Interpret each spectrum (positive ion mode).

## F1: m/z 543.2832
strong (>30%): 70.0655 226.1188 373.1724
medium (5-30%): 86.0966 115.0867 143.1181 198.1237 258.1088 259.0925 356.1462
Small ions: 143.1181 C7H15N2O+, 115.0867 C5H11N2O+, 86.0966 C5H12N+, 70.0655 C4H8N+. Observed at 105 s.

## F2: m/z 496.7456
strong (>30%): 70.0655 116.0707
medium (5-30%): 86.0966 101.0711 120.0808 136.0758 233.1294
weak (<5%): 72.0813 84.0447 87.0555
Small ions: 120.0808 C8H10N+, 116.0707 C5H10NO2+, 101.0711 C4H9N2O+, 86.0966 C5H12N+, 70.0655 C4H8N+. Observed at 336 s.

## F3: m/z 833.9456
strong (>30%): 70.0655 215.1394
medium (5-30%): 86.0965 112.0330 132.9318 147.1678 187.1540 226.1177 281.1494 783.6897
Small ions: 86.0965 C5H12N+, 70.0655 C4H8N+. Observed at 339 s.

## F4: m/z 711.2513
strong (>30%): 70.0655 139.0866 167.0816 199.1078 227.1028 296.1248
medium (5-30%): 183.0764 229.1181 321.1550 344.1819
Small ions: 70.0655 C4H8N+. Observed at 125 s.

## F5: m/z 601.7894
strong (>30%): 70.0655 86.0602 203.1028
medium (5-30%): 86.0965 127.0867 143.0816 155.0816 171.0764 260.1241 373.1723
Small ions: 171.0764 C7H11N2O3+, 143.0816 C6H11N2O2+, 86.0965 C5H12N+, 86.0602 C4H8NO+, 70.0655 C4H8N+. Observed at 259 s.

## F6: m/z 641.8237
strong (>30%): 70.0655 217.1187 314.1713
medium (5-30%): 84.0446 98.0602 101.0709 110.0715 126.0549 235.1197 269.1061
Small ions: 101.0709 C4H9N2O+, 84.0446 C4H6NO+, 70.0655 C4H8N+. Observed at 178 s.

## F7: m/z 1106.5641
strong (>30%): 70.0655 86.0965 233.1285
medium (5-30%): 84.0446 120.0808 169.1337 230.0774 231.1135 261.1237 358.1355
Small ions: 120.0808 C8H10N+, 86.0965 C5H12N+, 84.0446 C4H6NO+, 70.0655 C4H8N+. Observed at 359 s.

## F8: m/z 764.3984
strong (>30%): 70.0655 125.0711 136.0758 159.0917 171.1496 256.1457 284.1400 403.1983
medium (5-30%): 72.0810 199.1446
[M+H]+ of C39H53N7O9; probably CC(C)C(N)C(=O)NC(C(=O)NC(Cc1ccc(O)cc1)C(=O)N1CCCC1C(=O)NC(Cc1c[nH]c2ccccc12)C(=O)NC(C(=O)O)C(C)O)C(C)C or a near isomer. Likely class: Polypeptides. Observed at 328 s.
Chance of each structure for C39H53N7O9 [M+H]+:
  CC(C)C(N)C(=O)NC(C(=O)NC(Cc1ccc(O)cc1)C(=O)N1CCCC1C(=O)NC(Cc1c[nH]c2ccccc12)C(=O)NC(C(=O)O)C(C)O)C(C)C (0.78)
  other (0.22)
Annotated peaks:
  70.0655 C4H8N+
  72.0810 C4H10N+
  125.0711 C6H9N2O+
  136.0758 C8H10NO+
  159.0917 C10H11N2+
  171.1496 C9H19N2O+
  199.1446 C10H19N2O2+
  284.1400 C16H18N3O2+

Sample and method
MS platform: Q Exactive
Preparation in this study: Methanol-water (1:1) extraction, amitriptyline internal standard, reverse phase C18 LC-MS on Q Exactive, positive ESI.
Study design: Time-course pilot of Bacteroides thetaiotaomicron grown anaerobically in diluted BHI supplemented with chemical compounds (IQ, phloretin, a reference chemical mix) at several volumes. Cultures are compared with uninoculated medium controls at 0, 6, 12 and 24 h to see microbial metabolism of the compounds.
Sample metadata: extract: methanol-water (1:1); method: C18 reverse phase, positive ESI, Q Exactive; setting: anaerobic; medium: diluted BHI; time: 6 h; run type: medium control; treatment: IQ
Project: Bacteroides thetaiotaomicron
